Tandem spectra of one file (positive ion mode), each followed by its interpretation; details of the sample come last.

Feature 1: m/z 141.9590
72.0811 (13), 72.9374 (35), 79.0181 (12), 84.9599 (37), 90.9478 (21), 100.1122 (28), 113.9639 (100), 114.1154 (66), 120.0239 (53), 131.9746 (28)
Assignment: Likely inorganic or metal-containing ion. It comes off at 0.2 min.

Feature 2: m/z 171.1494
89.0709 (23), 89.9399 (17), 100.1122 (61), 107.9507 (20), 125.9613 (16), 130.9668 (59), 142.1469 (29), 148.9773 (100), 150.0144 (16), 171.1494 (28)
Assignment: C9H19N2O+; most likely C9H18N2O as [M+H]+. No structure assigned. Much of the strong signal is not assigned to this ion. It comes off at 0.8 min.

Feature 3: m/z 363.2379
90.9767 (40), 95.0492 (16, C6H7O+), 109.0650 (46, C7H9O+), 121.1014 (18, C9H13+), 123.0807 (32, C8H11O+), 158.9643 (26), 237.1481 (13), 273.1849 (16, C18H25O2+ (loss of H10O5)), 291.1958 (100, C18H27O3+ (loss of H8O4)), 292.1986 (24)
Assignment: C18H35O7+; most likely C18H34O7 as [M+H]+. No structure assigned. It comes off at 2.8 min.

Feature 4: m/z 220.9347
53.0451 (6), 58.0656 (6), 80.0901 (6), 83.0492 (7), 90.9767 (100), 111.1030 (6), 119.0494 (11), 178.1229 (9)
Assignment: Unassigned. It comes off at 1.6 min.

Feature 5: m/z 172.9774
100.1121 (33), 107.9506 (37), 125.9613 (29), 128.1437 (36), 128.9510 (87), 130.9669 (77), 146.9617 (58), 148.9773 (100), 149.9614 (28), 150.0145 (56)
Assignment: Likely inorganic or metal-containing ion. It comes off at 0.3 min.

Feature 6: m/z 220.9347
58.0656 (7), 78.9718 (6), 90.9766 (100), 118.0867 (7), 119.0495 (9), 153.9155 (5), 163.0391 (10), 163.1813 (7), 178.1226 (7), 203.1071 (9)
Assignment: Likely inorganic or metal-containing ion. It comes off at 1.2 min.

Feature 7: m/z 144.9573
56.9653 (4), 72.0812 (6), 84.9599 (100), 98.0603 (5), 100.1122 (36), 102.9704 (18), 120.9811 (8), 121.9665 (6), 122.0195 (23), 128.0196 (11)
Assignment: Likely inorganic or metal-containing ion. It comes off at 0.2 min.

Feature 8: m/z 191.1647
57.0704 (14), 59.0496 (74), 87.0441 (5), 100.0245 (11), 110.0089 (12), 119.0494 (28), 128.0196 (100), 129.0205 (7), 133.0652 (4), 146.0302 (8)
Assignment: C10H23O3+; most likely C10H22O3 as [M+H]+. No structure assigned. Much of the strong signal is not assigned to this ion. It comes off at 2.7 min.

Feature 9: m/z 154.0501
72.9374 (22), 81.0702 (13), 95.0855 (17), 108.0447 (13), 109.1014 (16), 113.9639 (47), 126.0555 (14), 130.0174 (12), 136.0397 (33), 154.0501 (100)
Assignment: C7H8NO3+; most likely C7H7NO3 as [M+H]+. No structure assigned. It comes off at 2.7 min.

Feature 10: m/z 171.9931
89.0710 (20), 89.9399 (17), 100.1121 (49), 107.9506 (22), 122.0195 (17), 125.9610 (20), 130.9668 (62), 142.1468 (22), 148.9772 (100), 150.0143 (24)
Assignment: Likely inorganic or metal-containing ion. It comes off at 1.8 min.

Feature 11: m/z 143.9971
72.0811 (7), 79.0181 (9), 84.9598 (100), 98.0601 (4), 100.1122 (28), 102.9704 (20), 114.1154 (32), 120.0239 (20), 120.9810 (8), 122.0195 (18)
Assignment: By mass alone: 79.0181 C5H3O+. It comes off at 2.0 min.

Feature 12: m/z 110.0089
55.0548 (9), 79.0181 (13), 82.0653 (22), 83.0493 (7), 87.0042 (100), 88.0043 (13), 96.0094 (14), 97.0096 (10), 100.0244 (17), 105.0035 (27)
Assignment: Likely magnesium adduct ion: MgC3H4NO2+. It comes off at 1.0 min.

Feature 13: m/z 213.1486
81.0701 (23, C6H9+), 88.0758 (100), 95.0856 (59, C7H11+), 97.0650 (23, C6H9O+), 100.1123 (28), 107.0857 (39, C8H11+), 111.0805 (20, C7H11O+), 121.1014 (51, C9H13+ (loss of C3H8O3)), 137.0966 (19, C9H13O+ (loss of C3H8O2)), 177.1641 (83)
Assignment: Composition C12H21O3+; not identified further. It comes off at 2.8 min.

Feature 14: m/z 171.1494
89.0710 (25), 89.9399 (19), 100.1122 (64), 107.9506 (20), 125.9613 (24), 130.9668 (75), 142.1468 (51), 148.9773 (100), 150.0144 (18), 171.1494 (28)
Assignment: C9H19N2O+; most likely C9H18N2O as [M+H]+. No structure assigned. Much of the strong signal is not assigned to this ion. It comes off at 1.8 min.

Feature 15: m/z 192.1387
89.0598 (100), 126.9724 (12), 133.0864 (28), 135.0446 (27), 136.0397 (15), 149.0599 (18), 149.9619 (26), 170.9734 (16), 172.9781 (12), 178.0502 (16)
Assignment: Composition C12H18NO+; not identified further. This scan alone may not settle the call. Much of the strong signal is not assigned to this ion. It comes off at 0.7 min.

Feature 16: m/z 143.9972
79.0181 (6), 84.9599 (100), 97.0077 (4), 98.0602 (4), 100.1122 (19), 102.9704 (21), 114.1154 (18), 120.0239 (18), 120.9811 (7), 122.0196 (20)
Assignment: By mass alone: 79.0181 C5H3O+. It comes off at 1.0 min.

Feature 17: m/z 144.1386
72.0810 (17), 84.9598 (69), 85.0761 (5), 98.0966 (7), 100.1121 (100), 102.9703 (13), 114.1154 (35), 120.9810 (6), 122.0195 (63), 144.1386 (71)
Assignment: Composition C8H18NO+; not identified further. It comes off at 0.0 min.

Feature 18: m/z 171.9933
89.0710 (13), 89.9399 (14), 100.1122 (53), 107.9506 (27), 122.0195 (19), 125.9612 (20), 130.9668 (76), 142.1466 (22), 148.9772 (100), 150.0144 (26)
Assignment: Likely inorganic or metal-containing ion. It comes off at 1.1 min.

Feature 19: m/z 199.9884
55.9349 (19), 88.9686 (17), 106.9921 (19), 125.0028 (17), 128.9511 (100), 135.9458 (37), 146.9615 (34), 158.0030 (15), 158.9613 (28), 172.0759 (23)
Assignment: Likely inorganic or metal-containing ion. It comes off at 2.4 min.

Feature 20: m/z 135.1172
71.0294 (27), 79.0545 (27, C6H7+ (loss of C4H8)), 81.0701 (84, C6H9+ (loss of C4H6)), 91.0543 (81, C7H7+ (loss of C3H8)), 93.0700 (43, C7H9+ (loss of C3H6)), 95.0605 (100), 95.0856 (61, C7H11+ (loss of C3H4)), 107.0858 (88, C8H11+ (loss of C2H4)), 108.0445 (15), 135.1172 (88, C10H15+ (precursor))
Assignment: Tentatively Carveol, C=C(C)C1CC=C(C)C(O)C1 (C10H16O, [M+H-H2O]+). It comes off at 2.9 min.
Possible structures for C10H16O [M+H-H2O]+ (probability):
- Carveol, C=C(C)C1CC=C(C)C(O)C1 51%
- Perillyl alcohol, C=C(C)C1CC=C(CO)CC1 5%
- not listed 44%

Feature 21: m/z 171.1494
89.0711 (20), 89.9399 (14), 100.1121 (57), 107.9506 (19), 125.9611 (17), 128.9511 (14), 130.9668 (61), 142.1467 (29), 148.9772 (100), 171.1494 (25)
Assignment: C9H19N2O+; most likely C9H18N2O as [M+H]+. No structure assigned. Much of the strong signal is not assigned to this ion. It comes off at 0.4 min.

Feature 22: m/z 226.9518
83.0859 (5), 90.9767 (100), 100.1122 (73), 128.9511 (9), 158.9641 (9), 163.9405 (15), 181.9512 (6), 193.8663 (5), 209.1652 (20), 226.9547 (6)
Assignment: Likely salt cluster ion: C3H3O6Na4+. It comes off at 0.3 min.

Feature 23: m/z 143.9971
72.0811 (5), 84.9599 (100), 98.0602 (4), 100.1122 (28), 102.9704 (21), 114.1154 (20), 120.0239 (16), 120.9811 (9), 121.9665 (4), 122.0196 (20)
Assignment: Likely inorganic or metal-containing ion. This scan alone may not settle the call. It comes off at 0.3 min.

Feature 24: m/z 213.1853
69.0702 (24, C5H9+), 81.0701 (31, C6H9+), 88.0758 (58), 93.0700 (27, C7H9+), 95.0856 (84, C7H11+), 97.0650 (45, C6H9O+), 107.0858 (42, C8H11+), 109.1015 (32, C8H13+), 121.1014 (71), 177.1643 (100, C13H21+ (loss of 2 H2O))
Assignment: C13H25O2+; most likely C13H24O2 as [M+H]+. No structure assigned. It comes off at 2.9 min.

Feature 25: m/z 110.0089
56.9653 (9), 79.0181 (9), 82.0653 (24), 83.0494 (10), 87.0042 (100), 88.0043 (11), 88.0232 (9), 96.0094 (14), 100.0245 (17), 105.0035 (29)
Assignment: Likely magnesium adduct ion: MgC3H4NO2+. It comes off at 1.6 min.

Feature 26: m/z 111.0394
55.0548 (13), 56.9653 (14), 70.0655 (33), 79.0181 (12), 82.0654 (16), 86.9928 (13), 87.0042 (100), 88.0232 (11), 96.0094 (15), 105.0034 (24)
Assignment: No annotation. It comes off at 2.7 min.

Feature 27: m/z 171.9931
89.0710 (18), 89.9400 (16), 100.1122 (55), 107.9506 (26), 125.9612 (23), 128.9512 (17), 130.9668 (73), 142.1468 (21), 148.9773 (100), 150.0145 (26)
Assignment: Likely inorganic or metal-containing ion. It comes off at 0.4 min.

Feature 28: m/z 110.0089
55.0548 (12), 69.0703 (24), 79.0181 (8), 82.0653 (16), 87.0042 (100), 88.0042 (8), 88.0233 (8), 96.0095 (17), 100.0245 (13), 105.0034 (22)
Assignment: Likely magnesium adduct ion: MgC3H4NO2+. It comes off at 2.3 min.

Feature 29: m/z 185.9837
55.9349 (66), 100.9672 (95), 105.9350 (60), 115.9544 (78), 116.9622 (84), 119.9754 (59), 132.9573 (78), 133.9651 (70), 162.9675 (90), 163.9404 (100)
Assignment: Likely inorganic or metal-containing ion. It comes off at 0.2 min.

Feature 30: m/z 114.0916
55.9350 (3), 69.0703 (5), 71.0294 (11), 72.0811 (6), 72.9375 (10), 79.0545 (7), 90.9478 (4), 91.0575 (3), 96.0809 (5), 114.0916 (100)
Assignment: Composition C6H12NO+; not identified further. This scan alone may not settle the call. It comes off at 1.1 min.

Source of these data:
Mass spectrometer: Q Exactive
Study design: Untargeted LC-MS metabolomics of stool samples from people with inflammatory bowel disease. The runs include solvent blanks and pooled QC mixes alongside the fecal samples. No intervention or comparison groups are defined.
Run type: blank
Study: IBD Stool Samples Metabolomics
